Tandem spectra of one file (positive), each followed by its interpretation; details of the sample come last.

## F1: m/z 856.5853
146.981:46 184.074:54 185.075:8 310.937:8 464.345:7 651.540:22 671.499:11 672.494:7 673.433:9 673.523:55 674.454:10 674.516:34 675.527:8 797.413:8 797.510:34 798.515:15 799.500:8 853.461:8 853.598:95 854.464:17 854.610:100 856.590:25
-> Composition C48H84NNaO8P+; not identified further. This scan alone may not settle the call. Retention 499 s.

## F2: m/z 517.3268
126.020:31 149.132:9[C11H17+] 161.131:14[C12H17+] 175.145:10[C8H19N2O2+] 199.150:10[C12H23S+] 201.164:20[C15H21+] 208.063:100[C7H14NO4S+] 209.071:8[C13H9N2O+] 210.061:7 213.163:12[C16H21+] 215.182:10[C13H27S+] 229.156:7 288.128:7[C13H22NO4S+] 302.146:10 319.244:9 337.254:29 338.256:7 339.265:26 462.260:11 464.279:51[C26H42NO4S+] 465.284:20 502.221:10
-> Tentatively Taurochenodeoxycholic acid, CC(CCC(=O)NCCS(=O)(=O)O)C1CCC2C3C(O)CC4CC(O)CCC4(C)C3CCC12C or a related isomer (C26H45NO6S, [M+NH4]+). This scan alone may not settle the call. Confidence 0.53. Retention 288 s.

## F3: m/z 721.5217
121.102:2[C9H13+] 163.152:1 169.081:1 184.026:1 184.072:18[C5H15NO4P+] 185.072:3 226.953:1 232.099:1 240.232:1[C15H30NO+] 264.264:1 282.279:2[C18H36NO+] 283.293:2 363.290:1 542.488:2 577.513:8 578.441:1 578.521:5 579.526:2 718.545:1 719.485:2 719.545:1 721.520:100[precursor]
-> Best ion formula, uncertain: C41H74N2O6P+. This scan alone may not settle the call. Confidence 0.72. Retention 500 s.

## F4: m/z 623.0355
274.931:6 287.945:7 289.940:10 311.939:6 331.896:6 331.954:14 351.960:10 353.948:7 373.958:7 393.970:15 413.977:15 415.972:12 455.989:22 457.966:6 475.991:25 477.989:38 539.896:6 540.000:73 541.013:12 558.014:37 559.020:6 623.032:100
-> Formula candidates: C22H23O17S2+ (97% of fragment height). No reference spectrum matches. Retention 470 s.

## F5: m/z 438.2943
140.056:4 155.010:3 163.130:3 175.147:3 184.074:9 195.177:3 207.123:3 266.187:5[C12H29NO3P+] 266.282:100[C18H36N+] 267.254:4 267.283:19 284.292:12[C18H38NO+] 285.308:5 364.250:4 374.237:3 438.298:6[precursor]
-> Tentatively the lipid LPE O-16:1 (C21H44NO6P, [M+H]+). This scan alone may not settle the call. Confidence 0.54. Retention 362 s.

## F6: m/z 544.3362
97.101:5[C7H13+] 104.111:20 105.107:5 107.085:7[C8H11+] 121.104:9 124.984:7 139.111:5[C9H15O+] 146.983:99[C4H4O4P+] 184.074:100 185.070:13 199.115:5 201.165:5[C15H21+] 240.104:5 258.105:5 265.226:5 339.291:80 340.282:18[C20H38NO3+] 341.299:5 361.280:7 375.188:5 485.244:32 486.264:22[C24H41NO7P+]
-> Tentatively the lipid LPC 20:4 (C28H50NO7P, [M+H]+). Confidence 0.59. Retention 357 s.

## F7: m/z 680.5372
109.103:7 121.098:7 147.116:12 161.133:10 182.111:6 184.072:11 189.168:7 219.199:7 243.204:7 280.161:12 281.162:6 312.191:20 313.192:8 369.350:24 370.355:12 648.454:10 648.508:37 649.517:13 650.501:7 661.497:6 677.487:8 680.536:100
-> Neutral losses: CH4O to 648.508. Fragments with one fitting formula: 161.133 C12H17+. No formula scored well. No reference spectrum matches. Retention 484 s.

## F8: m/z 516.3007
126.020:44[C5H4NO3+] 147.118:8 149.126:9 161.137:8[C9H21S+] 187.152:8[C11H23S+] 199.133:8[C11H19O3+] 201.163:9[C15H21+] 208.063:100[C7H14NO4S+] 209.064:10 213.162:14[C16H21+] 227.181:10 229.163:8[C13H25OS+] 288.119:11 314.143:10[C15H24NO4S+] 337.250:40[C24H33O+] 338.258:18 339.263:13 462.264:16 463.278:8 464.234:8 464.279:33 465.284:12
-> Tentatively Taurocholic acid, CC(CCC(=O)NCCS(=O)(=O)O)C1CCC2C3C(O)CC4CC(O)CCC4(C)C3CC(O)C12C or a related isomer (C26H45NO7S, [M+H]+). Class: Steroids and steroid derivatives. Confidence 0.60. Retention 290 s.
Structure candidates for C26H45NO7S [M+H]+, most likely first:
  CC(CCC(=O)NCCS(=O)(=O)O)C1C(O)CC2C3C(O)CC4CC(O)CCC4(C)C3CCC21C: 6%
  CC(CCC(=O)NCCS(=O)(=O)O)C1CCC2C3(O)CCC4CC(O)CCC4(C)C3CC(O)C12C: 4%
  Taurocholic acid, CC(CCC(=O)NCCS(=O)(=O)O)C1CCC2C3C(O)CC4CC(O)CCC4(C)C3CC(O)C12C: 3%
  none of these: 87%

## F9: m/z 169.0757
115.055:15[C9H7+] 116.053:3 116.970:2 119.087:2 140.050:3[C10H6N+] 142.067:5 169.075:100[precursor]
-> Tentatively Norharman, c1ccc2c(c1)[nH]c1cnccc12 (C11H8N2, [M+H]+). Confidence 0.52. Retention 152 s.
Structure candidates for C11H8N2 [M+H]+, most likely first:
  Norharman, c1ccc2c(c1)[nH]c1cnccc12: 52%
  5-Carboline, c1ccc2c(c1)[nH]c1ccncc12: 4%
  none of these: 44%

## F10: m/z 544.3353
95.081:2 97.069:2 104.106:33[C5H14NO+] 105.112:3 142.937:23 146.981:24[C2H5NaO4P+] 147.987:2 164.988:2 176.999:2 184.072:9 266.263:2 339.288:25 340.253:2 340.288:6 361.275:2 441.236:4[C21H39NaO6P+] 485.172:5 485.263:100[C23H43NaO7P+] 486.190:3 486.259:25[C22H42NNaO7P+] 487.272:6 544.332:9[precursor]
-> C26H52NNaO7P+; most likely C26H52NO7P as [M+Na]+. No structure assigned. Class: Glycerophospholipids. Confidence 0.96. Retention 363 s.

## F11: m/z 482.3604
95.086:2 104.107:68[C5H14NO+] 105.114:3 107.085:3 121.099:3 124.999:22[C2H6O4P+] 155.008:3 181.019:6 184.073:100[C5H15NO4P+] 185.042:3 185.082:7 240.097:6[C8H19NO5P+] 241.110:3 308.305:2 339.246:4 339.280:13 340.283:4 365.324:2 421.211:3 479.263:3 479.321:3 480.345:7
-> Likely the lipid LPC O-16:0 (C24H52NO6P, [M+H]+). Confidence 0.71. Retention 366 s.

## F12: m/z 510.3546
96.080:3 98.985:4[H4O4P+] 104.106:36[C5H14NO+] 105.110:4 124.998:12[C2H6O4P+] 136.013:6 154.026:75[C3H9NO4P+] 155.009:7 184.074:61[C5H15NO4P+] 210.052:100[C6H13NO5P+] 211.056:9 228.062:33[C6H15NO6P+] 229.062:3 266.291:5 278.283:35[C19H36N+] 279.285:8 296.292:30[C19H38NO+] 297.295:6 376.259:5[C19H39NO4P+] 450.293:17[C22H45NO6P+] 451.285:3 508.382:7
-> C25H53NO7P+; most likely C25H52NO7P as [M+H]+. No structure assigned. Confidence 0.84. Retention 372 s.

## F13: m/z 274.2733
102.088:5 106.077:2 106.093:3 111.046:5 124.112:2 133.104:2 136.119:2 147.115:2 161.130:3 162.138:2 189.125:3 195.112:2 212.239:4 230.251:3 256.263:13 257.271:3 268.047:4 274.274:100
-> C16H36NO2+; most likely C16H35NO2 as [M+H]+. No structure assigned. Retention 282 s.

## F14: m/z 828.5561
146.981:52[C2H5NaO4P+] 147.981:4 184.073:100 185.080:9 313.272:6[C19H37O3+] 623.517:7 624.499:7 625.496:4 643.537:4 645.415:12 645.484:49 646.483:27 647.495:23 648.504:11 649.515:5 768.510:6 769.348:5 769.392:5 769.474:24[C43H71NaO8P+] 770.487:18 771.498:11[C43H73NaO8P+] 828.550:18[precursor]
-> Best ion formula, uncertain: C46H80NNaO8P+. Class: Glycerophospholipids. This scan alone may not settle the call. Confidence 0.87. Retention 482 s.

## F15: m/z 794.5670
100.108:4 105.072:5 109.087:4 120.965:5 123.108:4 135.119:4 146.979:11 164.006:4 184.073:100[C5H15NO4P+] 185.076:7 200.949:5 361.285:5 385.243:4 623.498:4 650.540:4 651.550:8 653.466:4 653.549:13[C43H73O4+] 654.556:7[C39H77NO4P+] 655.550:4 781.538:4 794.557:5
-> Best ion formula, uncertain: C45H81NO8P+. Class: Glycerophospholipids. Confidence 0.89. Retention 472 s.

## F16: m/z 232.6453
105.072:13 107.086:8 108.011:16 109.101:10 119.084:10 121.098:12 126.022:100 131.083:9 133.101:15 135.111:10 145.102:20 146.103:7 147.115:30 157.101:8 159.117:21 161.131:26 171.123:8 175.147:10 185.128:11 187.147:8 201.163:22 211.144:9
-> No formula scored well. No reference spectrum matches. Retention 276 s.

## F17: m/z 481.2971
107.086:29[C8H11+] 133.101:23[C10H13+] 145.100:52[C11H13+] 147.116:50[C11H15+] 149.133:22[C11H17+] 159.117:52[C12H15+] 161.132:27[C12H17+] 173.131:32[C13H17+] 175.146:20 187.148:23[C14H19+] 199.148:26[C15H19+] 201.162:21[C15H21+] 213.163:44[C16H21+] 215.178:32[C16H23+] 227.178:20[C17H23+] 253.194:43[C19H25+] 255.211:27[C19H27+] 257.226:55[C19H29+] 271.242:28[C20H31+] 365.316:100 366.324:30 383.326:57
-> C27H45O5S+; most likely C27H48O7S as [M+H-2H2O]+. No structure assigned. Class: Steroids and steroid derivatives. Confidence 0.82. Retention 325 s.

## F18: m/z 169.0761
115.055:21[C9H7+] 140.051:6[C10H6N+] 141.056:3 142.065:9[C10H8N+] 142.947:2 153.985:2 167.070:3 169.076:100
-> Tentatively Norharman, c1ccc2c(c1)[nH]c1cnccc12 (C11H8N2, [M+H]+). Confidence 0.51. Retention 151 s.
Structure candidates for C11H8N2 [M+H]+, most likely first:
  Norharman, c1ccc2c(c1)[nH]c1cnccc12: 51%
  5-Carboline, c1ccc2c(c1)[nH]c1ccncc12: 4%
  none of these: 45%

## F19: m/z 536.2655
148.003:86 230.043:7 335.231:7 375.227:17 393.238:23 394.255:5 411.248:100[C24H36NaO4+] 412.260:18 413.251:7 429.189:11 429.259:77 430.223:7 430.264:28 431.254:6[C24H40NaO3S+] 484.256:6 500.241:42 501.239:14 502.253:10 518.255:32[C26H41NNaO6S+] 519.269:6 520.259:9 534.216:7
-> C26H43NNaO7S+; most likely C26H43NO7S as [M+Na]+. No structure assigned. Class: Steroids and steroid derivatives. Confidence 0.96. Retention 244 s.
Structure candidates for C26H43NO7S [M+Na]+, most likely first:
  7-oxo-taurodeoxycholate, CC(CCC(=O)NCCS(=O)(=O)O)C1CCC2C3C(=O)CC4CC(O)CCC4(C)C3CC(O)C12C: 26%
  none of these: 74%

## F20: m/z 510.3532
104.056:5 104.100:35 124.999:18[C2H6O4P+] 136.016:7[C3H7NO3P+] 154.028:43 155.010:10[C3H8O5P+] 184.073:100[C5H15NO4P+] 185.075:12 210.051:78[C6H13NO5P+] 211.037:4 228.060:14 229.070:4 240.104:4 266.278:5 278.281:13 296.293:21[C19H38NO+] 297.289:6 306.323:8 324.317:5 376.258:5[C19H39NO4P+] 450.303:8 508.375:16
-> C25H53NO7P+; most likely C25H52NO7P as [M+H]+. No structure assigned. Confidence 0.81. Retention 375 s.

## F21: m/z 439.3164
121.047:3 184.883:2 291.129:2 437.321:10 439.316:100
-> Best ion formula, uncertain: C27H44NaO3+. Another ion of the same compound would help confirm this. Retention 469 s.

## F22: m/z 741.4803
121.101:1[C9H13+] 147.121:1 171.112:1 184.070:1 189.163:1[C14H21+] 203.180:3[C15H23+] 239.242:2 269.228:1[C20H29+] 313.273:10[C19H37O3+] 314.284:2 330.289:2 483.366:1 487.281:1 558.450:3 577.455:1 599.412:1 599.505:14 600.496:6 603.526:6 604.534:2 683.424:1 741.475:100[precursor]
-> Best ion formula, uncertain: C38H70NaO12+. Another ion of the same compound would help confirm this. Confidence 0.52. Retention 395 s.

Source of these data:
Source given for the study: animalia
Mass spectrometer: maXis
Preparation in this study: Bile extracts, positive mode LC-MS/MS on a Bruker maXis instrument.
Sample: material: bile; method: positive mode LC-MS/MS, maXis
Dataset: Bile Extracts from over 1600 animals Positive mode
